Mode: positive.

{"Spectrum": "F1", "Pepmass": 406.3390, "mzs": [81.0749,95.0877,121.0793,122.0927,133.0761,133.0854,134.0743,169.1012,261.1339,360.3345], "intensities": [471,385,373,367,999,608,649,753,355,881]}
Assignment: Unassigned. RT 686 s.

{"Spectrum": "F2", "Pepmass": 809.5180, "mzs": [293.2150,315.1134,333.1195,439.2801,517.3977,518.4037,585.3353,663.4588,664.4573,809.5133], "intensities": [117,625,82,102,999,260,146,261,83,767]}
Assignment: Losses from the precursor: C6H10O4 to 663.4588. RT 700 s.

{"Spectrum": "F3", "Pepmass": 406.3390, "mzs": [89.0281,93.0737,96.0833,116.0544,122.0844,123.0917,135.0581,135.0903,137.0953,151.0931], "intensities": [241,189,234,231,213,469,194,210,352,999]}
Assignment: No annotation. RT 706 s.

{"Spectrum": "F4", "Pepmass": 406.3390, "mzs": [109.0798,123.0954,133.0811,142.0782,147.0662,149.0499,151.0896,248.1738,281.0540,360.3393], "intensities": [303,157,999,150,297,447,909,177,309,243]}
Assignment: No annotation. RT 679 s.

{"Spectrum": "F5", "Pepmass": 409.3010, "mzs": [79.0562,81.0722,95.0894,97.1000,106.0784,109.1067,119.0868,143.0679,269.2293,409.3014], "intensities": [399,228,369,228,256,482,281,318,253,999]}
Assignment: Fragments with one fitting formula: 119.0868 C9H11+. RT 710 s.

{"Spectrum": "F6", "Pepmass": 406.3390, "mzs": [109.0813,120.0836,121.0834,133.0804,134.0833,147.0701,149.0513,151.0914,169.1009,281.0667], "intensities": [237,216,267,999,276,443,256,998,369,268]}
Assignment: Not annotated. RT 678 s.

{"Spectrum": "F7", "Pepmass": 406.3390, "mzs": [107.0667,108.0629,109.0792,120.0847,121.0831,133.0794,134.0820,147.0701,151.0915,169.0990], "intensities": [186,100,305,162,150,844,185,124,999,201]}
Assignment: Unassigned. RT 675 s.

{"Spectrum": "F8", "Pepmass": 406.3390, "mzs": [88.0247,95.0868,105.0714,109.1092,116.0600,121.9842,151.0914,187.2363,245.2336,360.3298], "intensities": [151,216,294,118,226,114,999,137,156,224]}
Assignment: Fragments with one fitting formula: 95.0868 C7H11+. RT 698 s.

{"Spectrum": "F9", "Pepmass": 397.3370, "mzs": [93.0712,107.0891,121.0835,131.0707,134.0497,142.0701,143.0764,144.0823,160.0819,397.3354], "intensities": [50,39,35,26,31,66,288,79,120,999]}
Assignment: Fragments with one fitting formula: 93.0712 C7H9+. RT 723 s.

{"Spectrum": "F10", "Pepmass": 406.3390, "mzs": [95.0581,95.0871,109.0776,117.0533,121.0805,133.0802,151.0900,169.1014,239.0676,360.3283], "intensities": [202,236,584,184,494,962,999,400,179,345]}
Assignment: Unknown. RT 684 s.

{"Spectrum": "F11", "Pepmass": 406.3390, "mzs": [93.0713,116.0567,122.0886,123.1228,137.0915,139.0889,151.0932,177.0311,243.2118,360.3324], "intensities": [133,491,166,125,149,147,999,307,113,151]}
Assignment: Losses from the precursor: CH2O2 to 360.3324. Fragments with one fitting formula: 93.0713 C7H9+. RT 699 s.

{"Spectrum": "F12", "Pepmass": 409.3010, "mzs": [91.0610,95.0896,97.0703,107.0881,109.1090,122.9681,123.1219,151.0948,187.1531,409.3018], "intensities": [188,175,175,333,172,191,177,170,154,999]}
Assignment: No confident match or formula. RT 707 s.

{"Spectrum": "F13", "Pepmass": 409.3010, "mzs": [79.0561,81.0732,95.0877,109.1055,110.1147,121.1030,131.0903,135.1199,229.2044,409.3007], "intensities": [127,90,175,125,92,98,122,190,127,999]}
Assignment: Not annotated. RT 708 s.

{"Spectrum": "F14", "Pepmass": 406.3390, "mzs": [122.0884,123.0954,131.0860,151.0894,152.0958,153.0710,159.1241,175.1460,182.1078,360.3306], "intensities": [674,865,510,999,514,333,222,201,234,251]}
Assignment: Fragments with one fitting formula: 131.0860 C10H11+. RT 706 s.

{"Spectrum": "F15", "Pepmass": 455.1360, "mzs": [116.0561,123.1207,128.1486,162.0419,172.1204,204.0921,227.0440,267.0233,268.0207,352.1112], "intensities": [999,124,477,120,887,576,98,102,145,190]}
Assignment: Fragments with one fitting formula: 172.1204 C6H14N5O+. RT 681 s.

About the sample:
Species: Burkholderia glumae
Acquired on: Xevo G2 Q-Tof
Preparation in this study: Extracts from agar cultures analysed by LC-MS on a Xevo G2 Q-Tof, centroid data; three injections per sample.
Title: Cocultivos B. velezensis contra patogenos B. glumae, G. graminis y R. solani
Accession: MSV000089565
